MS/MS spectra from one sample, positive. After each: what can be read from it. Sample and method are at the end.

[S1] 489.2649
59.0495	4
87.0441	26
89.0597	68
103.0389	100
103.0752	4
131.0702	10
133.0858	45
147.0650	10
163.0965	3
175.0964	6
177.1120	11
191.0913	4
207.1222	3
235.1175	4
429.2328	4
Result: Small ions: 133.0858 C6H13O3+, 131.0702 C6H11O3+, 103.0389 C4H7O3+, 89.0597 C4H9O2+, 87.0441 C4H7O2+. Eluted at 2.6 min.

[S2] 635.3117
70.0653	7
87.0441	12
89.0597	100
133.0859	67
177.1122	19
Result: Tentative composition C26H51O17+. Class: Organooxygen compounds. Eluted at 2.6 min.
Peak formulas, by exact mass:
- 177.1122 C8H17O4+
- 133.0859 C6H13O3+
- 89.0597 C4H9O2+
- 87.0441 C4H7O2+

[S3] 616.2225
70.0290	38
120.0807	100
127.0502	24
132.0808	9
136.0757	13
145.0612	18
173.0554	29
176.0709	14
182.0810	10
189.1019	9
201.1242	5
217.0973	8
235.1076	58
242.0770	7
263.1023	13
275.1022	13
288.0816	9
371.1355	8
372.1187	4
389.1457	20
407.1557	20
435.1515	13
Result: Likely formula C28H33N5O11 ([M+H]+, ion C28H34N5O11+). A better scan would help confirm this. Eluted at 2.7 min.
Structure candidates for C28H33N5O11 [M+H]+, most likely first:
- 0.13 NC(CC(=O)O)C(=O)NCC(=O)NC(CC(=O)O)C(=O)NC(Cc1ccccc1)C(=O)NC(Cc1ccc(O)cc1)C(=O)O (in silico)
- 0.87 not listed
Peak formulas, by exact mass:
- 435.1515 C19H23N4O8+
- 372.1187 C18H18N3O6+
- 371.1355 C18H19N4O5+
- 275.1022 C14H15N2O4+
- 263.1023 C13H15N2O4+
- 242.0770 C9H12N3O5+
- 235.1076 C12H15N2O3+
- 217.0973 C12H13N2O2+
- 201.1242 C9H17N2O3+
- 189.1019 C11H13N2O+
- 182.0810 C9H12NO3+
- 176.0709 C10H10NO2+
- 173.0554 C6H9N2O4+
- 145.0612 C5H9N2O3+
- 136.0757 C8H10NO+
- 132.0808 C9H10N+
- 127.0502 C5H7N2O2+
- 120.0807 C8H10N+
- 70.0290 C3H4NO+

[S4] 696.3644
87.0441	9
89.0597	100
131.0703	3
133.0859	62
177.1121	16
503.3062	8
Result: Small ions: 133.0859 C6H13O3+, 89.0597 C4H9O2+, 87.0441 C4H7O2+. Candidate ion formulas, none certain: C28H58NO18+ (score 0.46, explains 91%). Eluted at 2.7 min.

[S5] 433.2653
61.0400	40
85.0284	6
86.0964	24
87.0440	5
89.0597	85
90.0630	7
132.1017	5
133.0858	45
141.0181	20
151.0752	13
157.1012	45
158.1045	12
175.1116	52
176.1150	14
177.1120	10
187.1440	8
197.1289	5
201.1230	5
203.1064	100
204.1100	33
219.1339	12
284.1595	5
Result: Tentative composition C19H37N4O7+. Eluted at 2.6 min.
Peak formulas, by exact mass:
- 284.1595 C13H22N3O4+
- 219.1339 C9H19N2O4+
- 203.1064 C13H15O2+
- 201.1230 C9H17N2O3+
- 197.1289 C10H17N2O2+
- 187.1440 C9H19N2O2+
- 177.1120 C8H17O4+
- 175.1116 C12H15O+
- 157.1012 C12H13+
- 151.0752 C9H11O2+
- 141.0181 C6H5O4+
- 133.0858 C6H13O3+
- 132.1017 C6H14NO2+
- 89.0597 C4H9O2+
- 87.0440 C4H7O2+
- 86.0964 C5H12N+
- 85.0284 C4H5O2+

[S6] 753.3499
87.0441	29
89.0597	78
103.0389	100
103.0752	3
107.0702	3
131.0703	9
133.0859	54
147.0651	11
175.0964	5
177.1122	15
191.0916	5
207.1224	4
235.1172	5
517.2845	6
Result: Small ions: 133.0859 C6H13O3+, 131.0703 C6H11O3+, 103.0389 C4H7O3+, 89.0597 C4H9O2+, 87.0441 C4H7O2+. Candidate ion formulas, none certain: C34H57O18+ (score 0.28, explains 100%); C41H53O13+ (score 0.11, explains 100%). Eluted at 2.8 min.

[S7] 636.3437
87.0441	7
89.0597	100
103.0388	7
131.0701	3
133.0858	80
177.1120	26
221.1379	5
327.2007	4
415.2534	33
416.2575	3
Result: Small ions: 133.0858 C6H13O3+, 103.0388 C4H7O3+, 89.0597 C4H9O2+, 87.0441 C4H7O2+. Eluted at 2.5 min.

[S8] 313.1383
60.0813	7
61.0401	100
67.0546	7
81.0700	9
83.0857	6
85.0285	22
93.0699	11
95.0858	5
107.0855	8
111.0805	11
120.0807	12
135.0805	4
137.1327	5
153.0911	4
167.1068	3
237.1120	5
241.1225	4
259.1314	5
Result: Small ions: 120.0807 C8H10N+, 111.0805 C7H11O+, 107.0855 C8H11+, 95.0858 C7H11+, 93.0699 C7H9+, 85.0285 C4H5O2+, 83.0857 C6H11+, 81.0700 C6H9+, 67.0546 C5H7+, 60.0813 C3H10N+. Candidate ion formulas, none certain: C14H21N2O6+ (score 0.32, explains 93%). Eluted at 2.8 min.

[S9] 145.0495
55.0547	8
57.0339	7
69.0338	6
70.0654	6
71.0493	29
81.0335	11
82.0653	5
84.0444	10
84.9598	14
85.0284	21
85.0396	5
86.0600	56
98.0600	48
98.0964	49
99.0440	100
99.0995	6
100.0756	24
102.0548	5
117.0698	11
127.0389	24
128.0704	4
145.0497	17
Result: The ion is C6H9O4+. Eluted at 2.6 min.

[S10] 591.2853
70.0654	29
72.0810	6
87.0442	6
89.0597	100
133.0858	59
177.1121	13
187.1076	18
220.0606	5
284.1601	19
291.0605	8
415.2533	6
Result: Small ions: 133.0858 C6H13O3+, 89.0597 C4H9O2+, 87.0442 C4H7O2+, 72.0810 C4H10N+, 70.0654 C4H8N+. Eluted at 2.5 min.

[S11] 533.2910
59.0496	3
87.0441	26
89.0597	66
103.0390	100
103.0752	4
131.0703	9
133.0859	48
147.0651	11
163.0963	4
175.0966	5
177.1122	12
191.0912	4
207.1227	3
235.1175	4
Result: Tentative composition C24H46NaO11+. The call may need more than this one scan. Eluted at 2.8 min.
Structure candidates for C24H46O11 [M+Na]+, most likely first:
- 0.12 CCCCCCCC(=O)OCCOCCOCCOCCOCCOCCOCCOCC(=O)O
- 0.06 CCCCC(CC)C(=O)OCCOCCOCCOCCOCCOCCOCCOCC(=O)O
- 0.82 not listed
Peak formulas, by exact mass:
- 235.1175 C10H19O6+
- 191.0912 C8H15O5+
- 177.1122 C8H17O4+
- 175.0966 C8H15O4+
- 147.0651 C6H11O4+
- 133.0859 C6H13O3+
- 131.0703 C6H11O3+
- 103.0752 C5H11O2+
- 103.0390 C4H7O3+
- 89.0597 C4H9O2+
- 87.0441 C4H7O2+

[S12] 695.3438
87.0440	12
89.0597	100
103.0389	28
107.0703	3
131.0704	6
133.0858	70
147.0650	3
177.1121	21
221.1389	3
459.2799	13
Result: Small ions: 133.0858 C6H13O3+, 131.0704 C6H11O3+, 103.0389 C4H7O3+, 89.0597 C4H9O2+, 87.0440 C4H7O2+. Candidate ion formulas, none certain: C36H55O11S+ (score 0.13, explains 91%). Eluted at 2.6 min.

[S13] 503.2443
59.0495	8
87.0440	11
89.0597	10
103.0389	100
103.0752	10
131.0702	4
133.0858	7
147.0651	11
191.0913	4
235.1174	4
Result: Small ions: 133.0858 C6H13O3+, 103.0752 C5H11O2+, 103.0389 C4H7O3+, 89.0597 C4H9O2+, 87.0440 C4H7O2+, 59.0495 C3H7O+. Candidate ion formulas, none certain: C19H39N2O13+ (score 0.26, explains 98%). Eluted at 2.7 min.

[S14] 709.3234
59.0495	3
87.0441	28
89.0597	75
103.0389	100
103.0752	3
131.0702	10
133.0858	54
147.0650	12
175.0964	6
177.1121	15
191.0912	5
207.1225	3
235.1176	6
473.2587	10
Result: Small ions: 133.0858 C6H13O3+, 131.0702 C6H11O3+, 103.0389 C4H7O3+, 89.0597 C4H9O2+, 87.0441 C4H7O2+. Candidate ion formulas, none certain: C32H53O17+ (score 0.15, explains 98%); C39H49O12+ (score 0.08, explains 98%). Eluted at 2.7 min.

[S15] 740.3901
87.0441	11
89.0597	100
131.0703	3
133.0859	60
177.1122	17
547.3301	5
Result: Small ions: 133.0859 C6H13O3+, 89.0597 C4H9O2+, 87.0441 C4H7O2+. Candidate ion formulas, none certain: C30H62NO19+ (score 0.47, explains 97%). Eluted at 2.8 min.

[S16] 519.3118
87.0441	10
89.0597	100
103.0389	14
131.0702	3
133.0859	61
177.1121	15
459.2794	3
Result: Likely formula C21H43NO12 ([M+NH4]+, ion C21H47N2O12+). Eluted at 2.7 min.
Structure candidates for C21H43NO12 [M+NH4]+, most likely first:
- 0.22 NC(=O)OCCOCCOCCOCCOCCOCCOCCOCCOCCOCCO (in silico)
- 0.78 not listed
Peak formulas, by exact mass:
- 177.1121 C8H17O4+
- 133.0859 C6H13O3+
- 103.0389 C4H7O3+
- 89.0597 C4H9O2+
- 87.0441 C4H7O2+

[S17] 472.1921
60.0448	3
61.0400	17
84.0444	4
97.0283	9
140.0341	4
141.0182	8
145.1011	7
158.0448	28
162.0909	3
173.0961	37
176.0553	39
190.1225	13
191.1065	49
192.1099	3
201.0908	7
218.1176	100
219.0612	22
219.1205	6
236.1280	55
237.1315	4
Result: Small ions: 145.1011 C11H13+, 97.0283 C5H5O2+. Candidate ion formulas, none certain: C20H30N3O10+ (score 0.43, explains 100%). Eluted at 2.7 min.

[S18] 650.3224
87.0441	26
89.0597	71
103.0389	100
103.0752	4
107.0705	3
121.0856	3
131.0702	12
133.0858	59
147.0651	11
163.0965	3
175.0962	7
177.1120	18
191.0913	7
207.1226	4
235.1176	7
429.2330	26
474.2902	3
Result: Tentative composition C26H52NO17+. Eluted at 2.5 min.
Peak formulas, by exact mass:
- 429.2330 C18H37O11+
- 235.1176 C10H19O6+
- 207.1226 C9H19O5+
- 191.0913 C8H15O5+
- 177.1120 C8H17O4+
- 175.0962 C8H15O4+
- 147.0651 C6H11O4+
- 133.0858 C6H13O3+
- 131.0702 C6H11O3+
- 103.0752 C5H11O2+
- 103.0389 C4H7O3+
- 89.0597 C4H9O2+
- 87.0441 C4H7O2+

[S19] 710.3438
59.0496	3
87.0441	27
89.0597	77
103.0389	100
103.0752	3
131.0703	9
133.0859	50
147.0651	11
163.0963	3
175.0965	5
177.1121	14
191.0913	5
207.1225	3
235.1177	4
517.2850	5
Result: Candidate ion formulas, none certain: C28H56NO19+ (score 0.59, explains 98%). Assuming C28H56NO19+: fragment formulas: 517.2850 C22H45O13+, 235.1177 C10H19O6+, 191.0913 C8H15O5+, 177.1121 C8H17O4+, 175.0965 C8H15O4+, 147.0651 C6H11O4+, 133.0859 C6H13O3+, 131.0703 C6H11O3+, 103.0389 C4H7O3+, 89.0597 C4H9O2+, 87.0441 C4H7O2+. Eluted at 2.8 min.

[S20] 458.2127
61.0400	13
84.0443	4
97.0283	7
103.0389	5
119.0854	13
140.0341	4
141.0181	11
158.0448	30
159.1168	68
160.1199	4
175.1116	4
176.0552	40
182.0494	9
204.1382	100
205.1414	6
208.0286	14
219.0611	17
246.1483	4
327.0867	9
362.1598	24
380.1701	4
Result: Small ions: 159.1168 C12H15+, 119.0854 C9H11+, 103.0389 C4H7O3+, 97.0283 C5H5O2+. Candidate ion formulas, none certain: C20H32N3O9+ (score 0.25, explains 87%). Eluted at 2.5 min.

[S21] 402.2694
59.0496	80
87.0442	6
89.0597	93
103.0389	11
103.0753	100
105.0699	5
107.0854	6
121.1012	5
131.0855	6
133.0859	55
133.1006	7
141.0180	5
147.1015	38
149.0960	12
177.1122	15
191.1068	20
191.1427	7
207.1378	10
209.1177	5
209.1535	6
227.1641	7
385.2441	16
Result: Tentatively COCCOCCOCCOCCOCCOCCOCCOCCO (C17H36O9, [M+NH4]+). Class: Organooxygen compounds. Eluted at 2.8 min.
Structure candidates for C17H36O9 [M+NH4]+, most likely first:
- 0.67 COCCOCCOCCOCCOCCOCCOCCOCCO
- 0.33 not listed
Peak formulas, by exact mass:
- 385.2441 C17H37O9+
- 209.1535 C13H21O2+
- 209.1177 C12H17O3+
- 207.1378 C13H19O2+
- 191.1427 C13H19O+
- 191.1068 C12H15O2+
- 177.1122 C8H17O4+
- 149.0960 C10H13O+
- 147.1015 C7H15O3+
- 141.0180 C6H5O4+
- 133.1006 C10H13+
- 133.0859 C6H13O3+
- 131.0855 C10H11+
- 121.1012 C9H13+
- 107.0854 C8H11+
- 105.0699 C8H9+
- 103.0753 C5H11O2+
- 103.0389 C4H7O3+
- 89.0597 C4H9O2+
- 87.0442 C4H7O2+
- 59.0496 C3H7O+

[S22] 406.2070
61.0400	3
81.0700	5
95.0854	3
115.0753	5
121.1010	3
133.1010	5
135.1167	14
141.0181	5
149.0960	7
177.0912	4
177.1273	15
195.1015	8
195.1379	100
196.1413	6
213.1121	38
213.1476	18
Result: Candidate ion formulas, none certain: C18H32NO9+ (score 0.78, explains 87%). If right, neutral C18H28O9, [M+NH4]+. Assuming C18H32NO9+: peaks explained: 213.1476 C12H21O3+, 213.1121 C11H17O4+, 195.1379 C12H19O2+, 195.1015 C11H15O3+, 177.1273 C12H17O+, 177.0912 C11H13O2+, 149.0960 C10H13O+, 141.0181 C6H5O4+, 135.1167 C10H15+, 133.1010 C10H13+, 115.0753 C6H11O2+, 81.0700 C6H9+. Eluted at 2.6 min.

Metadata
Sample origin: Homo sapiens
Instrument: Q Exactive
Method: C18 RP-UHPLC, positive mode, Q Exactive
Clinical group: no diabetes, overweight
Material: urine
Dataset: IIN - Seed Urine Data
Accession: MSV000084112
